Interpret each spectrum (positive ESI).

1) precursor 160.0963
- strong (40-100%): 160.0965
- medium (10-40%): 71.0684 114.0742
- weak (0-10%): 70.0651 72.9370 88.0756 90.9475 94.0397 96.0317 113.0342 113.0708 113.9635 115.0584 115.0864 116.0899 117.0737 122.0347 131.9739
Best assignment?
Best ion formula, uncertain: C7H14NO3+. It comes off at 102 s.

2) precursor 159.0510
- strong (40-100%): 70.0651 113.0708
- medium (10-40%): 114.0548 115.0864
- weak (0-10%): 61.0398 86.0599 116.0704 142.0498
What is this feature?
C4H7N4O3+; most likely C4H6N4O3 as [M+H]+. No structure assigned. Much of the strong signal is not assigned to this ion. It comes off at 103 s.

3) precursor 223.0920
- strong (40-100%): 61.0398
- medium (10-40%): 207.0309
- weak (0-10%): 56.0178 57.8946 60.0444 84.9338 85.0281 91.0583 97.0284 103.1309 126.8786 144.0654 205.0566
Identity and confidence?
Tentatively NC(=O)NC1OC(CO)C(O)C(O)C1O (C7H14N2O6, [M+H]+). Likely class: Organooxygen compounds. It comes off at 96 s.
Candidates for C7H14N2O6 [M+H]+, with the chance of each: NC(=O)NC1OC(CO)C(O)C(O)C1O 0.56 | something else 0.44
Peak assignments: 60.0444: C2H6NO+ | 85.0281: C4H5O2+ | 97.0284: C5H5O2+ | 144.0654: C6H10NO3+ (CH5NO3 lost)

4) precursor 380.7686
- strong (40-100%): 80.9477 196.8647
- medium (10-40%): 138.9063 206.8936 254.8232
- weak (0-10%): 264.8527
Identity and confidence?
Reads as inorganic or metal-containing ion. It comes off at 90 s.

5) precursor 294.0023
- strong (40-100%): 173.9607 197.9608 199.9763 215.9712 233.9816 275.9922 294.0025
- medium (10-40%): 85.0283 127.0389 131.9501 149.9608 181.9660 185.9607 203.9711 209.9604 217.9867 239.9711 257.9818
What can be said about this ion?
Reads as inorganic or metal-containing ion. It comes off at 98 s.

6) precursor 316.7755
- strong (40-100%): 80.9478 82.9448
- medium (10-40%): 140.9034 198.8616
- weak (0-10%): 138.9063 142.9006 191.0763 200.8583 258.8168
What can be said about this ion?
Reads as inorganic or metal-containing ion. It comes off at 89 s.

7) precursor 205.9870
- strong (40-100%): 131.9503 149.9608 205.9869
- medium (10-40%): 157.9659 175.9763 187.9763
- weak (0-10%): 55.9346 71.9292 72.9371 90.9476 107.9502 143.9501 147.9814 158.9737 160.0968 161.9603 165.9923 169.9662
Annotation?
Reads as inorganic or metal-containing ion. It comes off at 106 s.

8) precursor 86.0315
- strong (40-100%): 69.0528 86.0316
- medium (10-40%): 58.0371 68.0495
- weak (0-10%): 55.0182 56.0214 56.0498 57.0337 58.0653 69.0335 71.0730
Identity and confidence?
The ion is C4H5O2+. What was isolated is the M+1 isotope of that ion. It comes off at 99 s.

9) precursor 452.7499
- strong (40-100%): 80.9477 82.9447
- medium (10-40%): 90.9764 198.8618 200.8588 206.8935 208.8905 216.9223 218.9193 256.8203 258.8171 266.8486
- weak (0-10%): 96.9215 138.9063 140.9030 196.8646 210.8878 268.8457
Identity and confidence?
Reads as inorganic or metal-containing ion. It comes off at 90 s.

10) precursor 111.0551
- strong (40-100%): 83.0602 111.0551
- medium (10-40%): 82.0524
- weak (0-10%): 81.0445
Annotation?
[M+H]+ of C5H6N2O, probably Imidazole-4-acetaldehyde, O=CCc1c[nH]cn1. It comes off at 103 s.
Candidates for C5H6N2O [M+H]+, with the chance of each: Imidazole-4-acetaldehyde, O=CCc1c[nH]cn1 0.82 | something else 0.18
Peak assignments: 83.0602: C4H7N2+ (CO lost) | 111.0551: C5H7N2O+ (precursor)

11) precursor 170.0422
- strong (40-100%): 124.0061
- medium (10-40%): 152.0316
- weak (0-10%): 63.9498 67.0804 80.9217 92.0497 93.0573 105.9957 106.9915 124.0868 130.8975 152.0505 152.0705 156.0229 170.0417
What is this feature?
The ion is C5H9NNaO4+. It comes off at 100 s.

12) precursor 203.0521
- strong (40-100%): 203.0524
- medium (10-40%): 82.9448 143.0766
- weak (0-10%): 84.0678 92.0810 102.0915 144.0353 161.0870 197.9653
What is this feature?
The ion is C6H12NaO6+. This ion alone may not settle the call. It comes off at 90 s.

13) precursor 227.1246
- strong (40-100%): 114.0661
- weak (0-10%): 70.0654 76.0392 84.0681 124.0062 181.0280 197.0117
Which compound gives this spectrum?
Best ion formula, uncertain: C8H15N6O2+. It comes off at 106 s.
Peak assignments: 76.0392: C2H6NO2+ | 114.0661: C4H8N3O+

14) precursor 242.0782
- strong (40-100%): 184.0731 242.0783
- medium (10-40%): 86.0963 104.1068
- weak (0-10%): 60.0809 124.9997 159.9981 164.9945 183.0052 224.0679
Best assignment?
Best ion formula, uncertain: C7H17NO6P+. It comes off at 101 s.
Candidates for C7H17NO6P [M+H]+, with the chance of each: C[N+](C)(C)CCOP(=O)(O)OCC(=O)O 0.38 | something else 0.62
Peak assignments: 60.0809: C3H10N+ | 86.0963: C5H12N+ | 104.1068: C5H14NO+ | 124.9997: C2H6O4P+ | 164.9945: C4H6O5P+ (C3H11NO lost) | 183.0052: C4H8O6P+ (C3H9N lost) | 184.0731: C5H15NO4P+ (C2H2O2 lost) | 242.0783: C7H17NO6P+ (precursor)

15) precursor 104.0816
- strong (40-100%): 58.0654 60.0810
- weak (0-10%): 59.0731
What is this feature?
C3H10N3O+; most likely C3H9N3O as [M+H]+. No structure assigned. It comes off at 106 s.

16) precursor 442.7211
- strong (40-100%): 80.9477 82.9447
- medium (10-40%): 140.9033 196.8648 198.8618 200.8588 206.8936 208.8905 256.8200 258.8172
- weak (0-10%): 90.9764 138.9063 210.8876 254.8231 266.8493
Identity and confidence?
Reads as inorganic or metal-containing ion. It comes off at 90 s.

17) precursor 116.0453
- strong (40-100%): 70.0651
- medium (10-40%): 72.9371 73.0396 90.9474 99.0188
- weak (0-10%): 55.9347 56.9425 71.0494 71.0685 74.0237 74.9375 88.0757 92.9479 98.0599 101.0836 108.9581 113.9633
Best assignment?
C3H6N3O2+; most likely C3H5N3O2 as [M+H]+. No structure assigned. Much of the strong signal is not assigned to this ion. It comes off at 105 s.

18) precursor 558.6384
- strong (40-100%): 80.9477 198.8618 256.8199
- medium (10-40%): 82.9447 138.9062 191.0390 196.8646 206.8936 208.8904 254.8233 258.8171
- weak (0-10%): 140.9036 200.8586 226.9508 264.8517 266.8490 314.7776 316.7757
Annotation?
Reads as inorganic or metal-containing ion. It comes off at 91 s.

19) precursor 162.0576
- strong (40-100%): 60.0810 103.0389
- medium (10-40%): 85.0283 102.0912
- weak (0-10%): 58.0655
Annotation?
Best ion formula, uncertain: C6H12NO2S+. This ion alone may not settle the call. It comes off at 104 s.
Peak assignments: 58.0655: C3H8N+ | 60.0810: C3H10N+ | 85.0283: C4H5O2+ (C2H7NS lost) | 102.0912: C5H12NO+ (COS lost)

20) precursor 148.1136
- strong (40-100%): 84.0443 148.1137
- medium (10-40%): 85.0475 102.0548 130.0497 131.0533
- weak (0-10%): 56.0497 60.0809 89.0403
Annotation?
Low-mass fragments fit 60.0809 C3H10N+. No confident formula. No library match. It comes off at 96 s.

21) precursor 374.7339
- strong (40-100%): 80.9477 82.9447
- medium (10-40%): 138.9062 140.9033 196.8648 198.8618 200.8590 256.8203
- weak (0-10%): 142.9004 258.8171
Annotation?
Reads as inorganic or metal-containing ion. It comes off at 90 s.

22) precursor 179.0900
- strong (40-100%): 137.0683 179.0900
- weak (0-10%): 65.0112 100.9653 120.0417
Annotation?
Best ion formula, uncertain: C6H12N4NaO+. It comes off at 92 s.
Peak assignments: 137.0683: C5H10N2NaO+ (CH2N2 lost) | 179.0900: C6H12N4NaO+ (precursor)

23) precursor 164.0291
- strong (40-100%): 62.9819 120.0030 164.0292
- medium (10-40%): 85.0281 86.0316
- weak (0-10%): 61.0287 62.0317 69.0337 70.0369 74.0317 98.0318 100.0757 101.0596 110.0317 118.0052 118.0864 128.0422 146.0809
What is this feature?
No confident formula. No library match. It comes off at 94 s.

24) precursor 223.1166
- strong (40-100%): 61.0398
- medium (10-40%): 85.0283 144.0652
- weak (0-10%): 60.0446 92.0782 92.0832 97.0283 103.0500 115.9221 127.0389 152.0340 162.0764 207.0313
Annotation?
Reads as siloxane background ion. This scan alone may not settle the call. It comes off at 99 s.

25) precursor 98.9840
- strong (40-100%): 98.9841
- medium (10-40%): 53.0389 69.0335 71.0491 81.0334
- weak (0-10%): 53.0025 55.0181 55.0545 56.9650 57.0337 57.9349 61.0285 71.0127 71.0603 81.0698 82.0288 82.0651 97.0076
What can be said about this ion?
No confident formula. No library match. It comes off at 105 s.

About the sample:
Organism or sample type: Homo sapiens
Run details: method: LC-MS/MS positive, data-dependent MS2 setting IE2; material: plasma
Study: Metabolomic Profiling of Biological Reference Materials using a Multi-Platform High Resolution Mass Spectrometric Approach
Tags: Metabolomics, Biofluid
